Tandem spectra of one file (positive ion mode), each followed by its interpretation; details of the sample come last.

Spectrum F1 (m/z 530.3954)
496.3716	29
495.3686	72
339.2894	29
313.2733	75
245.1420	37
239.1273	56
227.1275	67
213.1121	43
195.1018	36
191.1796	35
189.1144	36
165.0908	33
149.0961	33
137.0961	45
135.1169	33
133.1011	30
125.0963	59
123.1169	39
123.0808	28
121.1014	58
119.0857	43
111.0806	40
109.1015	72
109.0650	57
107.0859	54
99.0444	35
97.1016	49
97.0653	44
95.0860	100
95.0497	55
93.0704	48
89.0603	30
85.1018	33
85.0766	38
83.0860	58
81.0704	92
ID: Candidate ion formulas, none certain: C31H52N3O4+ 0.53. Under C31H52N3O4+: peaks explained: 339.2894 C21H39O3+, 313.2733 C19H37O3+, 239.1273 C13H19O4+, 227.1275 C12H19O4+, 213.1121 C11H17O4+, 195.1018 C11H15O3+, 191.1796 C14H23+, 165.0908 C10H13O2+, 137.0961 C9H13O+, 135.1169 C10H15+, 123.1169 C9H15+, 119.0857 C9H11+, 111.0806 C7H11O+, 109.1015 C8H13+, 109.0650 C7H9O+, 107.0859 C8H11+, 99.0444 C5H7O2+, 97.1016 C7H13+, 97.0653 C6H9O+, 95.0860 C7H11+, 95.0497 C6H7O+, 93.0704 C7H9+, 85.1018 C6H13+, 85.0766 C4H9N2+, 83.0860 C6H11+, 81.0704 C6H9+. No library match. Elutes at 5.8 min.

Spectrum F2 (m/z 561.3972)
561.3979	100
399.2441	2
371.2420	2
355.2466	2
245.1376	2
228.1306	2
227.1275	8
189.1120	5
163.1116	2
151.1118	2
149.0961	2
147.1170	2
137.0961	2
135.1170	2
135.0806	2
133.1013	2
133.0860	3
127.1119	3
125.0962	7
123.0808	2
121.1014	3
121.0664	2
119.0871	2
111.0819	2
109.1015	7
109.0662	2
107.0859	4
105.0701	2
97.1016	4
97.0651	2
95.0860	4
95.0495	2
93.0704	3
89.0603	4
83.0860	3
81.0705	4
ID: Likely formula C28H58O9 ([M+Na]+, ion C28H58NaO9+). Another ion of the same compound would help confirm this. (p = 0.79). Elutes at 5.5 min.
Fragment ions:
- 81.0705 C6H9+
- 83.0860 C6H11+
- 89.0603 C4H9O2+
- 93.0704 C7H9+
- 95.0495 C6H7O+
- 95.0860 C7H11+
- 97.0651 C6H9O+
- 97.1016 C7H13+
- 105.0701 C8H9+
- 107.0859 C8H11+
- 109.1015 C8H13+
- 127.1119 C8H15O+
- 135.1170 C10H15+
- 137.0961 C9H13O+
- 147.1170 C11H15+
- 151.1118 C10H15O+
- 163.1116 C11H15O+
- 189.1120 C9H17O4+
- 227.1275 C12H19O4+
- 245.1376 C12H21O5+
- 355.2466 C18H36NaO5+
- 371.2420 C18H36NaO6+ (loss of C10H22O3)
- 561.3979 precursor

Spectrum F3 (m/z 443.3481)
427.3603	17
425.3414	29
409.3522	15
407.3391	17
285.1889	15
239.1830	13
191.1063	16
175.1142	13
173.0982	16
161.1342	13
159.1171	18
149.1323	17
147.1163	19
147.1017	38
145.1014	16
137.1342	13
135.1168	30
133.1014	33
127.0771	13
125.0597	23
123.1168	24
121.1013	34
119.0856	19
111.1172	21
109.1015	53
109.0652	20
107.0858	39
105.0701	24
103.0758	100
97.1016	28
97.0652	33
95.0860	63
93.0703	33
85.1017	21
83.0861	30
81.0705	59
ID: By mass alone: 159.1171 C12H15+, 149.1323 C11H17+, 147.1163 C11H15+, 147.1017 C7H15O3+, 145.1014 C11H13+, 135.1168 C10H15+, 125.0597 C7H9O2+, 123.1168 C9H15+, 119.0856 C9H11+, 111.1172 C8H15+, 109.1015 C8H13+, 109.0652 C7H9O+, 107.0858 C8H11+, 105.0701 C8H9+, 103.0758 C5H11O2+, 97.1016 C7H13+, 97.0652 C6H9O+, 95.0860 C7H11+, 93.0703 C7H9+, 85.1017 C6H13+, 83.0861 C6H11+, 81.0705 C6H9+. Formula: undetermined. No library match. Elutes at 5.8 min.

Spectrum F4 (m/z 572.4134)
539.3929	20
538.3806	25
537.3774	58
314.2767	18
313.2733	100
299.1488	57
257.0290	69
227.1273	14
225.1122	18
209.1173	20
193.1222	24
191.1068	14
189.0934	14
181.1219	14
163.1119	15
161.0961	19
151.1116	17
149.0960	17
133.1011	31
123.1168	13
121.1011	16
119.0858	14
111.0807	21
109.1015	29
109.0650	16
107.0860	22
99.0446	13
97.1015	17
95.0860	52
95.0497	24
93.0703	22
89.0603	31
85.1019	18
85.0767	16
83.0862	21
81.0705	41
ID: Precursor loses H2O + NH3 to 537.3774. By mass alone: 163.1119 C11H15O+, 151.1116 C10H15O+, 123.1168 C9H15+, 119.0858 C9H11+, 111.0807 C7H11O+, 109.1015 C8H13+, 109.0650 C7H9O+, 107.0860 C8H11+, 99.0446 C5H7O2+, 97.1015 C7H13+, 95.0860 C7H11+, 95.0497 C6H7O+, 93.0703 C7H9+, 89.0603 C4H9O2+, 85.1019 C6H13+, 85.0767 C4H9N2+, 83.0862 C6H11+, 81.0705 C6H9+. Formula: undetermined. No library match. Elutes at 5.9 min.

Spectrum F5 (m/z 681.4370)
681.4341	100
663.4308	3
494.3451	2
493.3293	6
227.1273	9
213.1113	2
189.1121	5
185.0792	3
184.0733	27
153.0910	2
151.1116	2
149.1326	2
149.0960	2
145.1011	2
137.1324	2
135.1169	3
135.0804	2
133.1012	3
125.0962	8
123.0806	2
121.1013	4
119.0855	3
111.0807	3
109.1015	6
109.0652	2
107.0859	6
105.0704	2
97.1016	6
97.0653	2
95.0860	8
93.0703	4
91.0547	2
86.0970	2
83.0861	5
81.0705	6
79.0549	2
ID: By mass alone: 151.1116 C10H15O+, 149.1326 C11H17+, 145.1011 C11H13+, 137.1324 C10H17+, 135.1169 C10H15+, 119.0855 C9H11+, 111.0807 C7H11O+, 109.1015 C8H13+, 109.0652 C7H9O+, 107.0859 C8H11+, 105.0704 C8H9+, 97.1016 C7H13+, 97.0653 C6H9O+, 95.0860 C7H11+, 93.0703 C7H9+, 91.0547 C7H7+, 86.0970 C5H12N+, 83.0861 C6H11+, 81.0705 C6H9+, 79.0549 C6H7+. Formula: undetermined. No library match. Elutes at 5.5 min.

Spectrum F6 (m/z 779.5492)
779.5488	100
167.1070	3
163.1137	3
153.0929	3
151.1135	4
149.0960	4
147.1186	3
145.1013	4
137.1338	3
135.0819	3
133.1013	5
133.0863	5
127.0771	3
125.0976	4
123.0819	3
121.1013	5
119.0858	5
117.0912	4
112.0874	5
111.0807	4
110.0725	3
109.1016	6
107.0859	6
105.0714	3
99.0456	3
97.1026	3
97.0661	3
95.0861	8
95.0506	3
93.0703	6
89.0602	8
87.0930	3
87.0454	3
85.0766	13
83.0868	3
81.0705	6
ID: By mass alone: 167.1070 C10H15O2+, 145.1013 C11H13+, 119.0858 C9H11+, 117.0912 C6H13O2+, 111.0807 C7H11O+, 109.1016 C8H13+, 107.0859 C8H11+, 95.0861 C7H11+, 93.0703 C7H9+, 89.0602 C4H9O2+, 85.0766 C4H9N2+, 81.0705 C6H9+. Formula: undetermined. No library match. Elutes at 5.8 min.

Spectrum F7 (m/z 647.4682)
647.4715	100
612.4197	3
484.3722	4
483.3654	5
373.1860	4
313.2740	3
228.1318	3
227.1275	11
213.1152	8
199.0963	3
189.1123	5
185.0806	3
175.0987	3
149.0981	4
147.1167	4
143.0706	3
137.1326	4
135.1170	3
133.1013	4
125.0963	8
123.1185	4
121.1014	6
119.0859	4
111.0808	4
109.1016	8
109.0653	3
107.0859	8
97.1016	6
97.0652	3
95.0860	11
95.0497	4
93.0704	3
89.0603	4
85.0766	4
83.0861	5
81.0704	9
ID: Ion formula probably C33H68NaO10+. Another ion of the same compound would help confirm this. (p = 0.63). Elutes at 5.8 min.
Fragment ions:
- 81.0704 C6H9+
- 83.0861 C6H11+
- 89.0603 C4H9O2+
- 93.0704 C7H9+
- 95.0497 C6H7O+
- 95.0860 C7H11+
- 97.0652 C6H9O+
- 97.1016 C7H13+
- 107.0859 C8H11+
- 109.0653 C7H9O+
- 109.1016 C8H13+
- 111.0808 C7H11O+
- 119.0859 C9H11+
- 135.1170 C10H15+
- 137.1326 C10H17+
- 143.0706 C7H11O3+
- 147.1167 C11H15+
- 185.0806 C9H13O4+
- 189.1123 C9H17O4+
- 199.0963 C10H15O4+
- 227.1275 C12H19O4+
- 313.2740 C19H37O3+
- 483.3654 C26H52NaO6+ (loss of C7H16O4)
- 647.4715 precursor

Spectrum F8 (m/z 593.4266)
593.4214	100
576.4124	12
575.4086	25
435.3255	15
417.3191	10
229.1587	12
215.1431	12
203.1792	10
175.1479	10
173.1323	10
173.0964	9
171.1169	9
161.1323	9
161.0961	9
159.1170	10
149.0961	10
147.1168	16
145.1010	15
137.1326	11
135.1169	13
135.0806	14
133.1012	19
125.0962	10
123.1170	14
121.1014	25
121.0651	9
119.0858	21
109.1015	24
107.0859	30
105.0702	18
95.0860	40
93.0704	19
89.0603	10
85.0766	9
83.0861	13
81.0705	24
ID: By mass alone: 173.1323 C13H17+, 171.1169 C13H15+, 161.1323 C12H17+, 159.1170 C12H15+, 147.1168 C11H15+, 145.1010 C11H13+, 137.1326 C10H17+, 135.1169 C10H15+, 123.1170 C9H15+, 121.0651 C8H9O+, 119.0858 C9H11+, 109.1015 C8H13+, 107.0859 C8H11+, 105.0702 C8H9+, 95.0860 C7H11+, 93.0704 C7H9+, 89.0603 C4H9O2+, 85.0766 C4H9N2+, 83.0861 C6H11+, 81.0705 C6H9+. Formula: undetermined. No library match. Elutes at 5.6 min.

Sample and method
Source given for the study: environmental samples
Instrument: Q-Exactive
Preparation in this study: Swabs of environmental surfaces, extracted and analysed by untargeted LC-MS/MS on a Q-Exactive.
Setting: human habitat
Material: environmental swab
Study: MS Human Habitat Group 2
